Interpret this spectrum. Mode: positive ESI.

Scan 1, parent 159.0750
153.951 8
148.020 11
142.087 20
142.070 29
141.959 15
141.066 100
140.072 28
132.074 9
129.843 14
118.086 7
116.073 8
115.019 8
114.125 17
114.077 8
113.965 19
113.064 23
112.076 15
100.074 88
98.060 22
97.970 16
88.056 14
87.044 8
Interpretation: Low-mass fragments fit 87.044 C4H7O2+. tR 0.6 min.

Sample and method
Sample origin: Mus musculus
MS platform: Bruker impact HD (Q-TOF)
Preparation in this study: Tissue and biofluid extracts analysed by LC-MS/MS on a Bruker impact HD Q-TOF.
Treatment: poly(I:C) (maternal immune stimulation)
Material: urine
Time: embryonic day 17.5
Study: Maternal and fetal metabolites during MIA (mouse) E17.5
Tags: Microbiome, pregnancy, fetomaternal
MassIVE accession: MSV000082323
